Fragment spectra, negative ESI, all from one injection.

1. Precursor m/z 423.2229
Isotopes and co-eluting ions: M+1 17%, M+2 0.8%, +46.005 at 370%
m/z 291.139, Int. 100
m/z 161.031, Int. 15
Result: Ion formula C19H35O10-; adduct and structure open. A better scan would help confirm this. Some main peaks are unassigned, so the spectrum may be mixed. Retention time: 3108 s. Collision energy 35.

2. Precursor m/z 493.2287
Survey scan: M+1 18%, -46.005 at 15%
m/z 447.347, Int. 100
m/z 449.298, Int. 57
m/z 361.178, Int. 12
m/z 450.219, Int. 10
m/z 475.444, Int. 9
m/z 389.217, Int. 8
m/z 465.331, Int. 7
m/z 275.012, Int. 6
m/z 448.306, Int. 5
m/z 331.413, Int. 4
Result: Tentative composition C22H37O12-. This ion alone may not settle the call. Some main peaks are unassigned, so the spectrum may be mixed. Retention time: 3110 s. Collision energy 35.

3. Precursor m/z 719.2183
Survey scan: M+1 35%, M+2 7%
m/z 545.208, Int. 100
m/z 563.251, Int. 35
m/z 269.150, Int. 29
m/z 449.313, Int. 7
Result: Tentative composition C34H39O17-. A better scan would help confirm this. Retention time: 3114 s. Collision energy 35.

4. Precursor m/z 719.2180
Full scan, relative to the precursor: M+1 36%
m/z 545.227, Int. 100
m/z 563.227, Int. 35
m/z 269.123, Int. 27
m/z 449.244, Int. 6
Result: Tentative composition C34H39O17-. A better scan would help confirm this. Retention time: 3116 s. Collision energy 35.

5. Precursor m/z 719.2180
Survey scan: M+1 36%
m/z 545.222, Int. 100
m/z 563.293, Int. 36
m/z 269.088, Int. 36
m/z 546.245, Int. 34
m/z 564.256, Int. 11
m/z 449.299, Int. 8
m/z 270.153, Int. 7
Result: Tentative composition C34H39O17-. A better scan would help confirm this. Retention time: 3116 s. Collision energy 35.

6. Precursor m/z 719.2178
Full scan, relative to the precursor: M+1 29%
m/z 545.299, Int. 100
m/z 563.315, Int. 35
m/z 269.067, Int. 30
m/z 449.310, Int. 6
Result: Tentative composition C34H39O17-. A better scan would help confirm this. Some main peaks are unassigned, so the spectrum may be mixed. Retention time: 3117 s. Collision energy 35.

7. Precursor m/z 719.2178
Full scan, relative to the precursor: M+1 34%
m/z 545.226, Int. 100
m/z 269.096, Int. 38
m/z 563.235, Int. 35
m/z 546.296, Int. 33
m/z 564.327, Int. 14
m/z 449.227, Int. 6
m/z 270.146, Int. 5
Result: Tentative composition C34H39O17-. A better scan would help confirm this. Retention time: 3119 s. Collision energy 35.

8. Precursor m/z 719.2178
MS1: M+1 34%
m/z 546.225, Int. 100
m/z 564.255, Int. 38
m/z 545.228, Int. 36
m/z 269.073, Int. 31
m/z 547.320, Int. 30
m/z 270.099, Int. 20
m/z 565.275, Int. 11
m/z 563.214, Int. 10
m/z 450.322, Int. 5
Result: Tentative composition C34H39O17-. A better scan would help confirm this. Retention time: 3120 s. Collision energy 35.

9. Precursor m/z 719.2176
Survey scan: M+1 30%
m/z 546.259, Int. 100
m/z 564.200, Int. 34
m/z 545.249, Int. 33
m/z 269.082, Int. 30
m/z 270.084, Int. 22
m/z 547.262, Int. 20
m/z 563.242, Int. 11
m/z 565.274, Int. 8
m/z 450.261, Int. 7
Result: Tentative composition C34H39O17-. A better scan would help confirm this. Retention time: 3122 s. Collision energy 35.

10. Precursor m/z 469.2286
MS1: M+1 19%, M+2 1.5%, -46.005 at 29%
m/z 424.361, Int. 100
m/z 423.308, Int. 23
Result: Tentative composition C20H37O12-. A better scan would help confirm this. Some main peaks are unassigned, so the spectrum may be mixed. Retention time: 3124 s. Collision energy 35.

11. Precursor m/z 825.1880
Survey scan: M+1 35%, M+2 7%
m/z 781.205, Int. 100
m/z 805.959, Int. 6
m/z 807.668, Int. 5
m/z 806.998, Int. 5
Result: Tentative composition C39H37O20-. Retention time: 3132 s. Collision energy 35.

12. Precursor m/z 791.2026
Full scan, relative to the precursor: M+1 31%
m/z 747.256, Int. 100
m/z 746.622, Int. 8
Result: Tentative composition C36H39O20-. A better scan would help confirm this. Some main peaks are unassigned, so the spectrum may be mixed. Retention time: 3140 s. Collision energy 35.

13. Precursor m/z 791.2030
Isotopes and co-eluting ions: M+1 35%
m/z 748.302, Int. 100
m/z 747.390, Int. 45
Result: Tentative composition C36H39O20-. A better scan would help confirm this. Some main peaks are unassigned, so the spectrum may be mixed. Retention time: 3144 s. Collision energy 35.

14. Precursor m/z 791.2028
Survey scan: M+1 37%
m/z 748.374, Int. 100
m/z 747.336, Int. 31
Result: Tentative composition C36H39O20-. A better scan would help confirm this. Some main peaks are unassigned, so the spectrum may be mixed. Retention time: 3147 s. Collision energy 35.

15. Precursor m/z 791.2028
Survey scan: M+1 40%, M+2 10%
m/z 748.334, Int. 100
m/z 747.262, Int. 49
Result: Tentative composition C36H39O20-. A better scan would help confirm this. Some main peaks are unassigned, so the spectrum may be mixed. Retention time: 3149 s. Collision energy 35.

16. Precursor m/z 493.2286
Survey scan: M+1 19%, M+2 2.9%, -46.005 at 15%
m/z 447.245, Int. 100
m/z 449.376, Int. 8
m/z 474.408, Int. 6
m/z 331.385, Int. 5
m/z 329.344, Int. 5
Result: Ion formula C22H37O12-; adduct and structure open. A better scan would help confirm this. Some main peaks are unassigned, so the spectrum may be mixed. Retention time: 3161 s. Collision energy 35.

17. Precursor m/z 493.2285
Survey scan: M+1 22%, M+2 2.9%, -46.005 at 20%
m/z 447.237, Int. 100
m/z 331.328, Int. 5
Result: Ion formula C22H37O12-; adduct and structure open. A better scan would help confirm this. Some main peaks are unassigned, so the spectrum may be mixed. Retention time: 3163 s. Collision energy 35.

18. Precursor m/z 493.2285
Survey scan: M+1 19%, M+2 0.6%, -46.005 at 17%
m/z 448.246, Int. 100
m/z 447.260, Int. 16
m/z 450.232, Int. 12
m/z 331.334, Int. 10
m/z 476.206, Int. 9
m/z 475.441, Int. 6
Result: Ion formula C22H37O12-; adduct and structure open. A better scan would help confirm this. Some main peaks are unassigned, so the spectrum may be mixed. Retention time: 3166 s. Collision energy 35.

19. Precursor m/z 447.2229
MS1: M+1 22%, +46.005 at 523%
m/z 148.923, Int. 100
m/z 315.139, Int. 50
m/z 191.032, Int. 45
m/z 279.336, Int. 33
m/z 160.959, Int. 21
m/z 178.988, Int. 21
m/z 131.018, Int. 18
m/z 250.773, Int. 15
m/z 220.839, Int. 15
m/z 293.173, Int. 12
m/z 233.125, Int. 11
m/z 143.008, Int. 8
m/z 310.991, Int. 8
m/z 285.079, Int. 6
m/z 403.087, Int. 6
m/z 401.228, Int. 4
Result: Tentative composition C21H35O10-. A better scan would help confirm this. Some main peaks are unassigned, so the spectrum may be mixed. Retention time: 3167 s. Collision energy 35.

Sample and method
Listed for the study as a whole: Petroselinum crispum, blank sample
Instrument: LTQ-FT (Thermo Fisher Scientific)
This injection: organism: Petroselinum crispum; tissue: shoot; treatment: cultivation shelf grown
Dataset: LC-MS analysis of parsley
Accession: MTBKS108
